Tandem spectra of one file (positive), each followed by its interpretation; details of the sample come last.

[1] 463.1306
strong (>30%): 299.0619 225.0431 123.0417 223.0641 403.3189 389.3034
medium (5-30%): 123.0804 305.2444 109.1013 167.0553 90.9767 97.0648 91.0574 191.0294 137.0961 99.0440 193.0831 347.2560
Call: Tentative composition C23H22F3N2O3S+. (p = 0.75). tR 655 s.
Peak formulas, by exact mass: 91.0574 C4H11S+; 97.0648 C6H9O+; 99.0440 C5H7O2+; 109.1013 C8H13+; 123.0417 C5H6F3+; 137.0961 C9H13O+; 299.0619 C16H13NO3S+•

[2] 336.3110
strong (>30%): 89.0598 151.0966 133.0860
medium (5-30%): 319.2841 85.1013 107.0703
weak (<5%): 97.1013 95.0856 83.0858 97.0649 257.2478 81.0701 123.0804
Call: [M+NH4]+ of C18H38O4; probably Triethylene Glycol Monododecyl Ether, CCCCCCCCCCCCOCCOCCOCCO or a near isomer. Class: Organooxygen compounds. (p = 0.72). tR 656 s.
Peak formulas, by exact mass: 85.1013 C6H13+; 107.0703 C4H11O3+; 151.0966 C6H15O4+ loss of C12H27N; 319.2841 C18H39O4+ loss of NH3
Possible structures for C18H38O4 [M+NH4]+ (probability): Triethylene Glycol Monododecyl Ether, CCCCCCCCCCCCOCCOCCOCCO 72%; 2-[2-[2-(10-methylundecoxy)ethoxy]ethoxy]ethanol, CC(C)CCCCCCCCCOCCOCCOCCO 6%; 2-[2-[2-(3-methylundecoxy)ethoxy]ethoxy]ethanol, CCCCCCCCC(C)CCOCCOCCOCCO 5%; 2-[2-[2-(9-methylundecoxy)ethoxy]ethoxy]ethanol, CCC(C)CCCCCCCCOCCOCCOCCO 4%; 2-[2-[2-(5-methylundecoxy)ethoxy]ethoxy]ethanol, CCCCCCC(C)CCCCOCCOCCOCCO 3%; none of these 10%

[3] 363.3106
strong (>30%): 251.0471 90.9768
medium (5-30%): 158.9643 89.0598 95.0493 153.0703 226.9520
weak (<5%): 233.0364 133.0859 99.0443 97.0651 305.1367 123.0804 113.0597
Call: Tentative composition C20H43O5+. Some main peaks are unassigned, so the spectrum may be mixed. tR 656 s.

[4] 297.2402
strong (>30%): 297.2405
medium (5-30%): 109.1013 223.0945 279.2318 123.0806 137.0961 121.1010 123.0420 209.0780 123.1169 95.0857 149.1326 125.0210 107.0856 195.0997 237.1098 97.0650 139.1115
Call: By mass alone: 139.1115 C9H15O+, 97.0650 C6H9O+, 95.0857 C7H11+. tR 657 s.

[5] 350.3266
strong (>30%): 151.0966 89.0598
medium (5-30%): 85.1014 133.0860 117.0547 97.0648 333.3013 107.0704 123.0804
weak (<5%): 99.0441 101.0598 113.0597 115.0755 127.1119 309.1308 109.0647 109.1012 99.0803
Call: Tentatively 2-[2-(2-tridecoxyethoxy)ethoxy]ethanol, CCCCCCCCCCCCCOCCOCCOCCO or a related isomer (C19H40O4, [M+NH4]+). Class: Organooxygen compounds. (p = 0.70). tR 661 s.
Peak formulas, by exact mass: 85.1014 C6H13+; 97.0648 C6H9O+; 99.0441 C5H7O2+; 101.0598 C5H9O2+; 107.0704 C4H11O3+; 113.0597 C6H9O2+; 117.0547 C5H9O3+; 151.0966 C6H15O4+ loss of C13H29N; 333.3013 C19H41O4+ loss of NH3
Possible structures for C19H40O4 [M+NH4]+ (probability): 2-[2-(2-tridecoxyethoxy)ethoxy]ethanol, CCCCCCCCCCCCCOCCOCCOCCO 70%; none of these 30%

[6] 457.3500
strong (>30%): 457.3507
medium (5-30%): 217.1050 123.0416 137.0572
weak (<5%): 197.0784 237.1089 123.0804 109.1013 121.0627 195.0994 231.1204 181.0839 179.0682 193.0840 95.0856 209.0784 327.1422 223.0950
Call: Tentative composition C24H50NaO6+. This ion alone may not settle the call. (p = 0.74). tR 662 s.
Peak formulas, by exact mass: 95.0856 C7H11+; 109.1013 C8H13+; 217.1050 C8H18NaO5+; 231.1204 C9H20NaO5+; 457.3507 C24H50NaO6+ (precursor)

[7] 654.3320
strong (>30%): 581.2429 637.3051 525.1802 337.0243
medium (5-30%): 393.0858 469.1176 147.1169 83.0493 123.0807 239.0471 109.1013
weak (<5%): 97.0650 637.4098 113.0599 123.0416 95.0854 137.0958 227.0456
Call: [M+NH4]+ of C33H50O8P2; best candidate, uncertain: CC(C)(C)c1ccc(OP2(=O)OCC3(CO2)COP(=O)(Oc2ccc(C(C)(C)C)cc2C(C)(C)C)OC3)c(C(C)(C)C)c1. Class: Organic phosphoric acids and derivatives. (p = 0.66). tR 663 s.
Peak formulas, by exact mass: 83.0493 C5H7O+; 97.0650 C6H9O+; 109.1013 C8H13+; 147.1169 C11H15+; 239.0471 C11H12O4P+; 337.0243 C11H15O8P2+; 393.0858 C15H23O8P2+; 469.1176 C21H27O8P2+ loss of C12H27N; 525.1802 C25H35O8P2+ loss of C8H19N; 581.2429 C29H43O8P2+ loss of C4H11N; 637.3051 C33H51O8P2+ loss of NH3
Possible structures for C33H50O8P2 [M+NH4]+ (probability): CC(C)(C)c1ccc(OP2(=O)OCC3(CO2)COP(=O)(Oc2ccc(C(C)(C)C)cc2C(C)(C)C)OC3)c(C(C)(C)C)c1 66%; none of these 34%

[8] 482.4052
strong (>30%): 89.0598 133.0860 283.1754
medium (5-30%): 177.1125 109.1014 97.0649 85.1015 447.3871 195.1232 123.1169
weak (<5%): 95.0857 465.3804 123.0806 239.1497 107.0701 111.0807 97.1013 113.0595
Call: Likely formula C25H52O7 ([M+NH4]+, ion C25H56NO7+). Class: Organooxygen compounds. (p = 0.89). tR 663 s.
Peak formulas, by exact mass: 85.1015 C6H13+; 95.0857 C7H11+; 97.0649 C6H9O+; 109.1014 C8H13+; 123.1169 C9H15+; 195.1232 C8H19O5+; 283.1754 C12H27O7+ loss of C13H29N; 465.3804 C25H53O7+ loss of NH3
Possible structures for C25H52O7 [M+NH4]+ (probability): CCCCCCCCCCCCCOCCOCCOCCOCCOCCOCCO 28%; CCCCCCCCCCCC(C)OCCOCCOCCOCCOCCOCCO (in silico) 6%; none of these 66%

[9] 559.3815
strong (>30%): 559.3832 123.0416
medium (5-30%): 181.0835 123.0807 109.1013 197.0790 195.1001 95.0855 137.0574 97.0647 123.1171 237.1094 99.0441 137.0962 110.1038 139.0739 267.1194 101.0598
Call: Likely formula C28H56O9 ([M+Na]+, ion C28H56NaO9+). This ion alone may not settle the call. (p = 0.88). tR 664 s.
Peak formulas, by exact mass: 95.0855 C7H11+; 97.0647 C6H9O+; 99.0441 C5H7O2+; 101.0598 C5H9O2+; 109.1013 C8H13+; 123.0416 C5H8NaO2+; 123.1171 C9H15+; 137.0574 C6H10NaO2+; 137.0962 C9H13O+; 139.0739 C6H12NaO2+; 181.0835 C8H14NaO3+; 195.1001 C9H16NaO3+; 197.0790 C8H14NaO4+; 559.3832 C28H56NaO9+ (precursor)

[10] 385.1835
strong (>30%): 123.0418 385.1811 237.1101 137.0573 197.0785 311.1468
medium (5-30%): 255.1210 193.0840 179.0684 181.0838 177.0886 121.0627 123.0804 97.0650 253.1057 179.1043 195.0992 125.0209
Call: Ranked ion formulas (unconfirmed): C17H30NaO8+ 0.22. By mass alone: 97.0650 C6H9O+. tR 672 s.

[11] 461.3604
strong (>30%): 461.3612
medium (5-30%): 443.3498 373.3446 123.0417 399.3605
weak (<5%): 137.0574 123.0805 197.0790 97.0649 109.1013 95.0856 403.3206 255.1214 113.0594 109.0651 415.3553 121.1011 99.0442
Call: Likely formula C27H50O4 ([M+Na]+, ion C27H50NaO4+). (p = 0.71). tR 674 s.
Peak formulas, by exact mass: 95.0856 C7H11+; 97.0649 C6H9O+; 99.0442 C5H7O2+; 109.0651 C7H9O+; 109.1013 C8H13+; 113.0594 C6H9O2+; 121.1011 C9H13+; 123.0417 C5H8NaO2+; 137.0574 C6H10NaO2+; 197.0790 C8H14NaO4+; 373.3446 C24H46NaO+ loss of C3H4O3; 399.3605 C26H48NaO+ loss of CH2O3; 415.3553 C26H48NaO2+ loss of CH2O2; 443.3498 C27H48NaO3+ loss of H2O; 461.3612 C27H50NaO4+ (precursor)

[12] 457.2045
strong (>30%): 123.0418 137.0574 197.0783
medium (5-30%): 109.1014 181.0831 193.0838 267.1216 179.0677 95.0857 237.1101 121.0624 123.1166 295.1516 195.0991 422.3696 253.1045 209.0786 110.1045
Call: Likely formula C20H34O10 ([M+Na]+, ion C20H34NaO10+). (p = 0.83). tR 675 s.
Peak formulas, by exact mass: 95.0857 C7H11+; 109.1014 C8H13+; 121.0624 C6H10NaO+; 123.0418 C5H8NaO2+; 123.1166 C9H15+; 137.0574 C6H10NaO2+; 179.0677 C8H12NaO3+; 181.0831 C8H14NaO3+; 193.0838 C9H14NaO3+; 195.0991 C9H16NaO3+; 197.0783 C8H14NaO4+; 209.0786 C9H14NaO4+; 237.1101 C11H18NaO4+; 253.1045 C11H18NaO5+; 295.1516 C14H24NaO5+ loss of C6H10O5

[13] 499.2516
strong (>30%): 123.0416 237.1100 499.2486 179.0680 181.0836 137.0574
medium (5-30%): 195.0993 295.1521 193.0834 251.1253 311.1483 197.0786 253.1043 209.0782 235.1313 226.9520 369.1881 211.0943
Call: Ranked ion formulas (unconfirmed): C23H40NaO10+ 0.25. tR 677 s.

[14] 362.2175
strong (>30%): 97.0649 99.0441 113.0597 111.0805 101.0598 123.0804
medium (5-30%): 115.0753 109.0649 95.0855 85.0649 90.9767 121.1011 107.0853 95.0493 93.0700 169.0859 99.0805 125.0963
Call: Likely formula C17H28O7 ([M+NH4]+, ion C17H32NO7+). (p = 0.84). tR 679 s.
Peak formulas, by exact mass: 85.0649 C5H9O+; 93.0700 C7H9+; 95.0493 C6H7O+; 95.0855 C7H11+; 97.0649 C6H9O+; 99.0441 C5H7O2+; 99.0805 C6H11O+; 101.0598 C5H9O2+; 107.0853 C8H11+; 109.0649 C7H9O+; 111.0805 C7H11O+; 113.0597 C6H9O2+; 115.0753 C6H11O2+; 121.1011 C9H13+; 125.0963 C8H13O+; 169.0859 C9H13O3+ loss of C8H19NO4

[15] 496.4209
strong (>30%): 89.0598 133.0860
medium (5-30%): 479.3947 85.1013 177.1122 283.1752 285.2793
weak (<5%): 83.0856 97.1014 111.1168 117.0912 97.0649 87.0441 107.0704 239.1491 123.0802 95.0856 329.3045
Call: Tentatively 3,6,9,12,15,18-Hexaoxadotriacontan-1-ol, CCCCCCCCCCCCCCOCCOCCOCCOCCOCCOCCO or a related isomer (C26H54O7, [M+NH4]+). Class: Organooxygen compounds. (p = 0.59). tR 680 s.
Peak formulas, by exact mass: 85.1013 C6H13+; 283.1752 C12H27O7+; 479.3947 C26H55O7+ loss of NH3
Possible structures for C26H54O7 [M+NH4]+ (probability): 3,6,9,12,15,18-Hexaoxadotriacontan-1-ol, CCCCCCCCCCCCCCOCCOCCOCCOCCOCCOCCO 59%; none of these 41%

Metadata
Source given for the study: environmental samples
Mass spectrometer: Q Exactive
Material: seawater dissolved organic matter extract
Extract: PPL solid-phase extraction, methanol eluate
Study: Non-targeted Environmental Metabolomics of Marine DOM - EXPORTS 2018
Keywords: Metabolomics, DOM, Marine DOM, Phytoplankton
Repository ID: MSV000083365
